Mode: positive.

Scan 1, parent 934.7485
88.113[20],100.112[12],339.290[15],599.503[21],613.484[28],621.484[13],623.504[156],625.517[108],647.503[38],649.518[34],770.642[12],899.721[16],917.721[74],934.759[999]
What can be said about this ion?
Likely formula C59H96O7 ([M+NH4]+, ion C59H100NO7+). Class: Glycerolipids. Confidence 0.88. Observed at 9.5 min.
Fragment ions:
  339.290 C21H39O3+
  599.503 C39H67O4+
  613.484 C39H65O5+
  621.484 C41H65O4+
  623.504 C41H67O4+
  625.517 C41H69O4+
  647.503 C43H67O4+
  649.518 C43H69O4+
  917.721 C59H97O7+ (loss of NH3)
  934.759 precursor

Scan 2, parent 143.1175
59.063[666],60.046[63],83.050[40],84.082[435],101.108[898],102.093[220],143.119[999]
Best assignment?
Likely formula C7H14N2O ([M+H]+, ion C7H15N2O+). Observed at 9.6 min.

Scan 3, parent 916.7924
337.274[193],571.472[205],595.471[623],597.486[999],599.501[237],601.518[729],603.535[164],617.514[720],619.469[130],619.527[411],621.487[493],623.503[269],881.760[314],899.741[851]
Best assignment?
Ion formula C57H106NO7+; adduct and structure open. Observed at 9.6 min.

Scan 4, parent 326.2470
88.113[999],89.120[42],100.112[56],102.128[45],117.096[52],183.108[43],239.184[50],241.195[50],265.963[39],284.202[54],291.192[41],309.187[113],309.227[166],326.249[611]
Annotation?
Ion formula probably C22H32NO+. Confidence 0.84. Observed at 9.6 min.
Fragment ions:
  88.113 C5H14N+
  100.112 C6H14N+
  102.128 C6H16N+
  241.195 C18H25+ (loss of C4H7NO)
  284.202 C19H26NO+ (loss of C3H6)
  326.249 precursor

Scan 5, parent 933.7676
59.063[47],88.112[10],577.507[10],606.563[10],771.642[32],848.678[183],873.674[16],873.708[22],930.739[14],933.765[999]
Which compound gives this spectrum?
Ion formula probably C59H101N2O6+. This ion alone may not settle the call. Confidence 0.65. Observed at 9.7 min.
Fragment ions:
  88.112 C5H14N+
  606.563 C42H72NO+
  848.678 C54H90NO6+ (loss of C5H11N)
  873.708 C56H93N2O5+ (loss of C3H8O)
  933.765 precursor

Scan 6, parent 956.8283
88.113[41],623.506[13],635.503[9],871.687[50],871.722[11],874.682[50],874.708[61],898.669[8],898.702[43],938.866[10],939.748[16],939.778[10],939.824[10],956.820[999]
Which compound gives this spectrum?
No confident formula. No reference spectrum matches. Observed at 9.8 min.

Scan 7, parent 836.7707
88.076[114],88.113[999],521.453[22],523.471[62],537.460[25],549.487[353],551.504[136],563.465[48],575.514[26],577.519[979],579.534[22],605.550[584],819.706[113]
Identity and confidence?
Ion formula C52H102NO6+; adduct and structure open. Confidence 0.99. Observed at 9.8 min.
Fragment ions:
  523.471 C33H63O4+
  549.487 C35H65O4+
  551.504 C35H67O4+
  577.519 C37H69O4+
  605.550 C39H73O4+

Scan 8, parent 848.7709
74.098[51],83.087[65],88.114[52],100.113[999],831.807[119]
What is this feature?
Ion formula probably C53H102NO6+. Confidence 0.59. Observed at 9.8 min.
Fragment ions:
  74.098 C4H12N+
  83.087 C6H11+
  100.113 C6H14N+

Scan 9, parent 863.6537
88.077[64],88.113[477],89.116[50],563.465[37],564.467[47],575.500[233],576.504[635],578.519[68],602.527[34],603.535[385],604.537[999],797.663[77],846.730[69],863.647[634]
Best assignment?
Ion formula probably C53H92KO6+. Observed at 9.8 min.
Fragment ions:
  575.500 C37H67O4+
  576.504 C39H69K+•
  603.535 C39H71O4+
  604.537 C41H73K+•
  863.647 precursor

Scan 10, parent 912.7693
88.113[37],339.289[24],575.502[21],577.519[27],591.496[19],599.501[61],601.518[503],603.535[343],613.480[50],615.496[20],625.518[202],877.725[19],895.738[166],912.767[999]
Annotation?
Ion formula probably C57H102NO7+. Observed at 9.8 min.
Fragment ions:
  339.289 C21H39O3+
  575.502 C37H67O4+
  577.519 C37H69O4+
  599.501 C39H67O4+
  601.518 C39H69O4+
  603.535 C39H71O4+
  613.480 C39H65O5+
  615.496 C39H67O5+
  625.518 C41H69O4+
  895.738 C57H99O7+ (loss of NH3)
  912.767 precursor

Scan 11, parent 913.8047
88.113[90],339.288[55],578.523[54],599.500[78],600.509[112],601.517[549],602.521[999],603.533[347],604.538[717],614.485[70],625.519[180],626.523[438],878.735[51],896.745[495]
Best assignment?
Ion formula probably C58H106NO6+. What was isolated is the M+1 isotope of that ion. Observed at 9.8 min.

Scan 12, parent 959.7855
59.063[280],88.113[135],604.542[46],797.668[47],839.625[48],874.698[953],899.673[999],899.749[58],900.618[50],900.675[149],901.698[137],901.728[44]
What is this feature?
Ion formula probably C61H103N2O6+. This ion alone may not settle the call. Observed at 9.8 min.

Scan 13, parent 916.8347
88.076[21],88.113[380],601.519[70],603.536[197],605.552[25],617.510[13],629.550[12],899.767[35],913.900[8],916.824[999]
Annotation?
Ion formula C58H110NO6+; adduct and structure open. Observed at 10.1 min.

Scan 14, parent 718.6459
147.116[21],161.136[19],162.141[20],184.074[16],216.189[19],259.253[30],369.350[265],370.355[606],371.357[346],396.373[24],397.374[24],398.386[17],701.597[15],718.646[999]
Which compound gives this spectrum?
Ion formula C49H84NO2+; adduct and structure open. Confidence 0.97. Observed at 10.5 min.
Fragment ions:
  369.350 C27H45+
  371.357 C26H45N+•
  718.646 precursor

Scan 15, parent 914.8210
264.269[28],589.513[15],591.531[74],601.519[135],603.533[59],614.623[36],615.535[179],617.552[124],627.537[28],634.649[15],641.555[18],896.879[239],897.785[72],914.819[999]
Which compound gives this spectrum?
Ion formula C58H108NO6+; adduct and structure open. Confidence 0.99. Observed at 10.6 min.
Fragment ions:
  264.269 C18H34N+
  601.519 C39H69O4+
  603.533 C39H71O4+
  614.623 C42H80NO+
  615.535 C40H71O4+
  617.552 C40H73O4+
  627.537 C41H71O4+
  634.649 C42H84NO2+
  641.555 C42H73O4+
  914.819 precursor

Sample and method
Organism: Homo sapiens
Sample metadata: treatment: peak exercise; method: reversed-phase LC-MS, positive mode, QTOF; clinical group: healthy control; material: plasma
Data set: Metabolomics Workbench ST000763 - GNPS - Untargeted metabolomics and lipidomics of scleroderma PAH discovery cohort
